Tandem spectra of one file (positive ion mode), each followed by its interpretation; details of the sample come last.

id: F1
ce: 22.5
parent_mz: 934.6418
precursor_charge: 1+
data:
  - [527.2996, 999, "C31H43O7+"]
  - [415.1748, 812, "C23H27O7+"]
  - [471.2375, 803, "C27H35O7+"]
  - [581.2377, 579, "C32H37O10+"]
  - [731.4144, 441]
  - [675.3486, 430]
  - [563.2300, 388]
  - [637.2949, 373]
  - [619.2897, 335]
  - [583.3622, 114, "C35H51O7+"]
  - [639.4232, 97, "C39H59O7+"]
  - [693.3636, 83, "C40H53O10+"]
  - [918.9425, 64]
  - [219.1724, 60]
  - [264.2744, 58]
  - [743.3073, 57]
  - [516.9495, 49]
  - [602.9434, 49]
Call: Tentatively CC(C)(C)c1cc(CCC(=O)OCC(CO)(COC(=O)CCc2cc(C(C)(C)C)c(O)c(C(C)(C)C)c2)COC(=O)CCc2cc(C(C)(C)C)c(O)c(C(C)(C)C)c2)cc(C(C)(C)C)c1O (C56H84O10, [M+NH4]+). Confidence 0.69. It comes off at 345 s.
Ranked candidates for C56H84O10 [M+NH4]+: CC(C)(C)c1cc(CCC(=O)OCC(CO)(COC(=O)CCc2cc(C(C)(C)C)c(O)c(C(C)(C)C)c2)COC(=O)CCc2cc(C(C)(C)C)c(O)c(C(C)(C)C)c2)cc(C(C)(C)C)c1O (0.69); not listed (0.31)

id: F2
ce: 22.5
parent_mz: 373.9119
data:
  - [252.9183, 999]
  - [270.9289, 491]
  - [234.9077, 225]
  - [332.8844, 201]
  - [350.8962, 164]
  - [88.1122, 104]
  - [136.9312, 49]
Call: Reads as inorganic or metal-containing ion. Confidence 0.80. It comes off at 346 s.

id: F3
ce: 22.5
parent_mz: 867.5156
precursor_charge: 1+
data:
  - [505.2338, 999]
  - [483.2441, 554]
  - [385.2740, 279, "C25H37O3+"]
  - [407.2565, 167]
  - [729.3229, 76]
  - [102.0207, 75]
Call: Best ion formula, uncertain: C48H77NaO10P+. It comes off at 347 s.

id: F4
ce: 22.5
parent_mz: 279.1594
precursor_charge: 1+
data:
  - [149.0233, 999, "C8H5O3+"]
  - [205.0858, 37]
  - [57.0702, 36]
Call: C16H23O4+; most likely C16H22O4 as [M+H]+. No structure assigned. Confidence 0.77. It comes off at 350 s.
Ranked candidates for C16H22O4 [M+H]+: Dibutyl phthalate, CCCCOC(=O)c1ccccc1C(=O)OCCCC (0.44); Diisobutyl phthalate, CC(C)COC(=O)c1ccccc1C(=O)OCC(C)C (0.08); Butyl isobutyl phthalate, CCCCOC(=O)c1ccccc1C(=O)OCC(C)C (0.06); Octyl hydrogen phthalate, CCCCCCCCOC(=O)c1ccccc1C(=O)O (0.05); not listed (0.37)

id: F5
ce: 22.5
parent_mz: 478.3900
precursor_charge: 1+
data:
  - [88.1121, 999, "C5H14N+"]
Call: Composition C29H52NO4+; not identified further. Confidence 0.97. It comes off at 350 s.

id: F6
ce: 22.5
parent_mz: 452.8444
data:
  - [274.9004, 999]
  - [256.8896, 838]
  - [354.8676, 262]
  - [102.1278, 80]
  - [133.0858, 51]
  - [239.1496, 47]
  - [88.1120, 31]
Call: Reads as inorganic or metal-containing ion. Confidence 0.80. It comes off at 352 s.

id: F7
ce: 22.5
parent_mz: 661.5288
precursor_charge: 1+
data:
  - [184.0733, 999, "C5H15NO4P+"]
Call: C36H74N2O6P+; most likely C36H73N2O6P as [M+H]+. No structure assigned. A better scan would help confirm this. Confidence 0.77. It comes off at 355 s.

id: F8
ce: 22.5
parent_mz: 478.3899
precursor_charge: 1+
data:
  - [88.1121, 999, "C5H14N+"]
Call: Composition C29H52NO4+; not identified further. A better scan would help confirm this. Confidence 0.95. It comes off at 358 s.

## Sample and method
Species: Homo sapiens
Instrument: Thermo Q Exactive Orbitrap
Time: 24 h
Treatment: desaturase inhibitor
Strain: HepG2
Method: Reversed phase; Acquity CSH C18 (100 x 2.1mm, 1.7um)
Material: HepG2 cells
Sample: variable: SDC_i
Data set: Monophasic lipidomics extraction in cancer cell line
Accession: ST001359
